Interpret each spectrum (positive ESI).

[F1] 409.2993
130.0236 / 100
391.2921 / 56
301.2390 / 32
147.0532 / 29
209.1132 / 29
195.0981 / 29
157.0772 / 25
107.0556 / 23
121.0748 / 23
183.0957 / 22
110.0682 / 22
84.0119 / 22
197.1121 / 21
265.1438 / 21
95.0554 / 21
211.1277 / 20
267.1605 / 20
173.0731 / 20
Formula: undetermined. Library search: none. Retention 5.1 min.

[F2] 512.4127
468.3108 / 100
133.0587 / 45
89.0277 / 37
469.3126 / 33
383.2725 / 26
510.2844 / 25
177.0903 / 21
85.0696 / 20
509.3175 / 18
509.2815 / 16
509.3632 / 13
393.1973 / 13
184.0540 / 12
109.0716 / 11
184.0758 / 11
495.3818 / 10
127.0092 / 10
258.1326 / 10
Formula: undetermined. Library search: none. Retention 5.6 min.

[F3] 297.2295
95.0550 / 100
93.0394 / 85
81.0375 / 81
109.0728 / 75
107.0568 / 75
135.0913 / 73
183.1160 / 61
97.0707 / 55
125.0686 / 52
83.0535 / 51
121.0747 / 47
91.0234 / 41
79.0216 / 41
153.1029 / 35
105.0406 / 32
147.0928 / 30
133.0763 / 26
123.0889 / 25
Low-mass fragments fit 153.1029 C8H13N2O+, 135.0913 C8H11N2+, 133.0763 C8H9N2+. Formula: undetermined. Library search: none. Retention 5.4 min.

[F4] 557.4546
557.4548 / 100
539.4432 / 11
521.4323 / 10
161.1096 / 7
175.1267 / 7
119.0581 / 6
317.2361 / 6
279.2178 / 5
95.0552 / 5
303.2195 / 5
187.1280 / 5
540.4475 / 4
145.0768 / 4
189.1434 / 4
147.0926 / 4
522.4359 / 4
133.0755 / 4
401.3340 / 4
Losses from the precursor: H2O to 539.4432, 2 H2O to 521.4323. Low-mass fragments fit 133.0755 C8H9N2+. Formula: undetermined. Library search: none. Retention 5.0 min.

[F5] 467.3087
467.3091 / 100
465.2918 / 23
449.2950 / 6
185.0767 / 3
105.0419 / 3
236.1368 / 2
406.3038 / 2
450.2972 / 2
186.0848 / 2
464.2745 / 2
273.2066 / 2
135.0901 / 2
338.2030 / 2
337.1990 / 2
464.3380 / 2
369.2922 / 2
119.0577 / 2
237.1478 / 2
Formula: undetermined. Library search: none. Retention 5.5 min.

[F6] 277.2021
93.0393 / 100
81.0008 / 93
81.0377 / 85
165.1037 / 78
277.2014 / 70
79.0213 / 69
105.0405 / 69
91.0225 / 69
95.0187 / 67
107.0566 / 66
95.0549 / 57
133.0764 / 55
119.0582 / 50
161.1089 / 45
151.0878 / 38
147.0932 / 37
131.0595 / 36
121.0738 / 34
Low-mass fragments fit 133.0764 C8H9N2+, 131.0595 C8H7N2+. Formula: undetermined. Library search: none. Retention 5.2 min.

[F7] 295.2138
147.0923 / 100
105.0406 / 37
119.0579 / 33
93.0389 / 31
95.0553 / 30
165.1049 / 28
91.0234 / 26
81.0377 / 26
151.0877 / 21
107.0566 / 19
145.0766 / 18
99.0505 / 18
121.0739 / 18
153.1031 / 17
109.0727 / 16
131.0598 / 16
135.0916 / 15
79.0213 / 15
Low-mass fragments fit 153.1031 C8H13N2O+, 135.0916 C8H11N2+, 131.0598 C8H7N2+. Formula: undetermined. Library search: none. Retention 5.3 min.

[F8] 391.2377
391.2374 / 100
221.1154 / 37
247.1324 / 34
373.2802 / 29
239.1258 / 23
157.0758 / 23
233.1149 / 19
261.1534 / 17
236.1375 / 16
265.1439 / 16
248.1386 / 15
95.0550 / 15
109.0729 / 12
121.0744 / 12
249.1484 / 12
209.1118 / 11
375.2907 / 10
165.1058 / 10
Low-mass fragments fit 157.0758 C10H9N2+. Formula: undetermined. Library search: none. Retention 5.0 min.

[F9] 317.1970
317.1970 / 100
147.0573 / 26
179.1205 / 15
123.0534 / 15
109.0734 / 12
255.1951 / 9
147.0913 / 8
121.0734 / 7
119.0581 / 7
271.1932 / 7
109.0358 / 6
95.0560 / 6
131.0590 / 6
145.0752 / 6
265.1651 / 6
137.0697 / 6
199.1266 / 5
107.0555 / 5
Low-mass fragments fit 147.0913 C9H11N2+, 145.0752 C9H9N2+. Formula: undetermined. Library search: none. Retention 5.2 min.

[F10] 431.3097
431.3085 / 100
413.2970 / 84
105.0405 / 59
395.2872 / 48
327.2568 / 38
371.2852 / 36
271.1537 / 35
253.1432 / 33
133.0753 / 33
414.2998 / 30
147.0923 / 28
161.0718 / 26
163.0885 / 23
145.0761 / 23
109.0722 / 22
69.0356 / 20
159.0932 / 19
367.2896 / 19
Losses from the precursor: H2O to 413.2970, 2 H2O to 395.2872. Low-mass fragments fit 145.0761 C9H9N2+, 133.0753 C8H9N2+. Tentative formulas, best first: C18H39N8O4+ (67% of fragment height). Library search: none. Retention 5.7 min.

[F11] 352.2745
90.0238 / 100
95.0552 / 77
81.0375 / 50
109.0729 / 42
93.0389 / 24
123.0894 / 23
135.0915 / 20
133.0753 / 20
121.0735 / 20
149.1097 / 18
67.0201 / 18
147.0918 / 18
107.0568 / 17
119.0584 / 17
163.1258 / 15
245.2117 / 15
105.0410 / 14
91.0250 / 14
Low-mass fragments fit 147.0918 C9H11N2+, 135.0915 C8H11N2+, 133.0753 C8H9N2+. Formula: undetermined. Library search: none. Retention 5.6 min.

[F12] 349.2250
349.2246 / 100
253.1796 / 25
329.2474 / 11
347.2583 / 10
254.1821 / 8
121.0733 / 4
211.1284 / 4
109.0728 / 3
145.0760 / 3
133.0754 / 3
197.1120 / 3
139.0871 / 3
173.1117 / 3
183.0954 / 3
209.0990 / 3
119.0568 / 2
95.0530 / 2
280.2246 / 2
Low-mass fragments fit 145.0760 C9H9N2+, 139.0871 C7H11N2O+, 133.0754 C8H9N2+. Formula: undetermined. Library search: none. Retention 5.3 min.

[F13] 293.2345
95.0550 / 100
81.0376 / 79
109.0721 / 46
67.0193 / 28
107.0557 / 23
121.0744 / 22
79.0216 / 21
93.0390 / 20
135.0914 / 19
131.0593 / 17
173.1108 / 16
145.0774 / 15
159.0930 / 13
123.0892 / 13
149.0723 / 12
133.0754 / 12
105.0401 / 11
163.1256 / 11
Low-mass fragments fit 135.0914 C8H11N2+, 133.0754 C8H9N2+. Formula: undetermined. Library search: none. Retention 5.6 min.

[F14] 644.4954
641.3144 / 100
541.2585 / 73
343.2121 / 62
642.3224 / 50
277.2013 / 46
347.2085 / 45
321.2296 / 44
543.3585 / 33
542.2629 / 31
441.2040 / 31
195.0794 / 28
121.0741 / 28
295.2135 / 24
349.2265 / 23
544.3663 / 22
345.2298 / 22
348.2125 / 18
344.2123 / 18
Formula: undetermined. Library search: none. Retention 5.6 min.

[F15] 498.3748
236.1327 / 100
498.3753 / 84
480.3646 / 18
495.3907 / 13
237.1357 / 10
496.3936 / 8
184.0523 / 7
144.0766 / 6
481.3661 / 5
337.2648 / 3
Losses from the precursor: H2O to 480.3646. Low-mass fragments fit 144.0766 C5H10N3O2+. Formula: undetermined. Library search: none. Retention 5.1 min.

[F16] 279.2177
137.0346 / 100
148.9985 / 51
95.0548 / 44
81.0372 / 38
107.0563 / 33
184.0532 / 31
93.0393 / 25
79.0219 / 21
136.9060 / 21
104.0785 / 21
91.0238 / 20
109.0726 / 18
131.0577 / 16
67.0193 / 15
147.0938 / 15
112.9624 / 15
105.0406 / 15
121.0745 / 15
Formula: undetermined. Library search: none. Retention 4.9 min.

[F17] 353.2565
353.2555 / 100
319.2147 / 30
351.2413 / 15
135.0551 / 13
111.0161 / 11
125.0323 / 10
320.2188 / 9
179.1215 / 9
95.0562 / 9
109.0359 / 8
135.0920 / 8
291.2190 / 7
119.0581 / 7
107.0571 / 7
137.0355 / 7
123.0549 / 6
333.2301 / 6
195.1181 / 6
Low-mass fragments fit 135.0920 C8H11N2+. Formula: undetermined. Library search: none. Retention 5.4 min.

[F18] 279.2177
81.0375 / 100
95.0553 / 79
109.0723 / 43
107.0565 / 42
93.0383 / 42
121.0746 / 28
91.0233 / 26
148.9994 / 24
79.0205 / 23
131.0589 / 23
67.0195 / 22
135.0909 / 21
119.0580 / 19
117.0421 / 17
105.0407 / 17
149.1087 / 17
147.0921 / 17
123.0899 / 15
Low-mass fragments fit 147.0921 C9H11N2+, 135.0909 C8H11N2+. Formula: undetermined. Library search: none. Retention 5.4 min.

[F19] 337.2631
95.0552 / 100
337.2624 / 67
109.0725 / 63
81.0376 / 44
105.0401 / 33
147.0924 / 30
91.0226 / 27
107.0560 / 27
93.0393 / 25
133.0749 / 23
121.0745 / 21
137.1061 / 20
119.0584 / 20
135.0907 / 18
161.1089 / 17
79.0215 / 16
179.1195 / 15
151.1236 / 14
Low-mass fragments fit 151.1236 C9H15N2+. Formula: undetermined. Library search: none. Retention 5.0 min.

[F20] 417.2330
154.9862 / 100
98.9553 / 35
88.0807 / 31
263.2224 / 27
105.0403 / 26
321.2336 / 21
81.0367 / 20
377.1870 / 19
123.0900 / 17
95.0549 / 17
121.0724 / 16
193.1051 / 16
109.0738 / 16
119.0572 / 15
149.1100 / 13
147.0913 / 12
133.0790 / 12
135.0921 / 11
Low-mass fragments fit 147.0913 C9H11N2+, 135.0921 C8H11N2+. Formula: undetermined. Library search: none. Retention 5.1 min.

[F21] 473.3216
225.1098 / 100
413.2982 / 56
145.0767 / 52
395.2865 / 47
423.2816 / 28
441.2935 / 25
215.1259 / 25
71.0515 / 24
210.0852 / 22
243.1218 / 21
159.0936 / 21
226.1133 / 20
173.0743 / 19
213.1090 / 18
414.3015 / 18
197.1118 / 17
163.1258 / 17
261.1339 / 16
Losses from the precursor: CH4O to 441.2935, C2H4O2 to 413.2982. Formula: undetermined. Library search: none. Retention 4.9 min.

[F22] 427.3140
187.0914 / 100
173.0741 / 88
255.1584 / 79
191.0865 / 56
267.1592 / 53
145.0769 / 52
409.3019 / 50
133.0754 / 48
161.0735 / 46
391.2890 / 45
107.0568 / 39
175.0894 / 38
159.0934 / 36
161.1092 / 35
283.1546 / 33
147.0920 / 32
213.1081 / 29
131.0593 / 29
Losses from the precursor: H2O to 409.3019. Low-mass fragments fit 147.0920 C9H11N2+, 133.0754 C8H9N2+. Formula: undetermined. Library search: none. Retention 5.7 min.

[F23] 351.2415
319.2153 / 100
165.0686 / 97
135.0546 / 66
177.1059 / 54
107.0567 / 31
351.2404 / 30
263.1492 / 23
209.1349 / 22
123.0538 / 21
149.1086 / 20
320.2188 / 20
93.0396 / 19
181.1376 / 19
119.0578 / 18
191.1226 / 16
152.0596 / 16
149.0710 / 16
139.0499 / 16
Ion formula probably C21H32N2NaO+. This ion alone may not settle the call. Retention 5.3 min.

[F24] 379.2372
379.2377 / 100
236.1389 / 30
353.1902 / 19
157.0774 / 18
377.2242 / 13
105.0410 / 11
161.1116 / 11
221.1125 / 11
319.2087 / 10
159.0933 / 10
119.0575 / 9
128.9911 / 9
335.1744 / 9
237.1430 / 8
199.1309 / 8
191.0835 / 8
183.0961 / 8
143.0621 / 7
Ion formula probably C22H32N2NaO2+. This ion alone may not settle the call. Retention 5.3 min.

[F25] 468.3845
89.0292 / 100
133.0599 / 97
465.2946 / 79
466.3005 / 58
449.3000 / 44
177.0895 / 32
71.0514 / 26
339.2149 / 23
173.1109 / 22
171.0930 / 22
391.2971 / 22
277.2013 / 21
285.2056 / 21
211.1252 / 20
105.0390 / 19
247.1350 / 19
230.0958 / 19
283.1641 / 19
Formula: undetermined. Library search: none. Retention 5.6 min.

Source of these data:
Source: Clitocybe Gray Group
Acquired on: impact HD
Material: mushroom fruiting body tissue
Extract: methanol
Setting: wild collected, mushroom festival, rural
Dataset: Mount Pisgah Mushrooms 2019 Samples
